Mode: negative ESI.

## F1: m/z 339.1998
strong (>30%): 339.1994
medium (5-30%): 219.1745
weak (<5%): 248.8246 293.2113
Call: The ion is C19H31O3S-. This scan alone may not settle the call. Confidence 0.95. Eluted at 120 s. Energy setting: 21.5.
Annotated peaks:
  219.1745 C15H23O-
  293.2113 C18H29O3- (CH2S lost)
  339.1994 precursor

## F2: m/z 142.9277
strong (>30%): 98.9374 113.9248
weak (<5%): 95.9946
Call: Reads as inorganic or metal-containing ion. This scan alone may not settle the call. Confidence 0.78. Eluted at 121 s. Energy setting: 21.5.

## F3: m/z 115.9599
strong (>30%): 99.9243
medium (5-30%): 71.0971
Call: Reads as inorganic or metal-containing ion. This scan alone may not settle the call. Confidence 0.78. The spectrum may be mixed. Eluted at 125 s. Energy setting: 21.5.

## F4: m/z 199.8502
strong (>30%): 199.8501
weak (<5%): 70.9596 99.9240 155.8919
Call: Reads as inorganic or metal-containing ion. This scan alone may not settle the call. Confidence 0.78. Eluted at 121 s. Energy setting: 21.5.

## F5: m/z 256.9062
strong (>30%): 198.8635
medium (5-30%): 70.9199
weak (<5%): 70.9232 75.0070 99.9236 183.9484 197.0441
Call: Reads as inorganic or metal-containing ion. This scan alone may not settle the call. Confidence 0.78. Eluted at 125 s. Energy setting: 21.5.

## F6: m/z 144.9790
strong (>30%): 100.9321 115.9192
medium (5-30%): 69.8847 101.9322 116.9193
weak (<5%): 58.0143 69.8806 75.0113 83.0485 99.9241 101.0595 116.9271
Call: Reads as inorganic or metal-containing ion. Confidence 0.80. The spectrum may be mixed. Eluted at 125 s. Energy setting: 21.5.

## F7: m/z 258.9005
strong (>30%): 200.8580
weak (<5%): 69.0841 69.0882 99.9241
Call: Reads as inorganic or metal-containing ion. Confidence 0.65. Eluted at 122 s. Energy setting: 21.5.

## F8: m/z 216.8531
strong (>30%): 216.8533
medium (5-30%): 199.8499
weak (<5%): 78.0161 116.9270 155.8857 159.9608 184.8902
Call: Reads as inorganic or metal-containing ion. Confidence 0.80. Eluted at 122 s. Energy setting: 21.5.

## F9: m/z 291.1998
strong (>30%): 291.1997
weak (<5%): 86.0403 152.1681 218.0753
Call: Tentative composition C15H31O3S-. This scan alone may not settle the call. Eluted at 123 s. Energy setting: 21.5.

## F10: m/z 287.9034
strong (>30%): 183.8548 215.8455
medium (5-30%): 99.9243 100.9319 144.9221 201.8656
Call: Reads as inorganic or metal-containing ion. Confidence 0.80. Eluted at 125 s. Energy setting: 21.5.

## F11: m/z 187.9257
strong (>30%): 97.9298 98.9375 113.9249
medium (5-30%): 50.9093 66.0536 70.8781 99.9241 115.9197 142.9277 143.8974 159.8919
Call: Reads as inorganic or metal-containing ion. Confidence 0.80. Eluted at 121 s. Energy setting: 21.5.

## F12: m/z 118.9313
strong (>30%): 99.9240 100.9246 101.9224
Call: Reads as inorganic or metal-containing ion. Confidence 0.80. The spectrum may be mixed. Eluted at 120 s. Energy setting: 21.5.

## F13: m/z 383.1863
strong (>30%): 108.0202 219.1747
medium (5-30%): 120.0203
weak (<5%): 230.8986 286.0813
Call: Tentative composition C23H27O5-. Confidence 0.78. Eluted at 123 s. Energy setting: 21.5.
Annotated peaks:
  219.1747 C15H23O-

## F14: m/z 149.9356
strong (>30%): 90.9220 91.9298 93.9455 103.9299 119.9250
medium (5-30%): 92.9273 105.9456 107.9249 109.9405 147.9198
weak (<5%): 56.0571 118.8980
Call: Reads as inorganic or metal-containing ion. Confidence 0.80. Eluted at 123 s. Energy setting: 21.5.

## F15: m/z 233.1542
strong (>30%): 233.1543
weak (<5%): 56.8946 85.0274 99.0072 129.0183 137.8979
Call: Tentative composition C15H21O2-. May be an in-source fragment. Eluted at 125 s. Energy setting: 21.5.

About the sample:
Organism or sample type: Solanum lycopersicum
Instrument: Thermo Q Exactive Plus Orbitrap
Strain: Moneymaker
Extract: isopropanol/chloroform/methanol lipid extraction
Treatment: hypoxia (48 h waterlogging)
Method: C30 reversed phase, negative mode
Material: roots
Title: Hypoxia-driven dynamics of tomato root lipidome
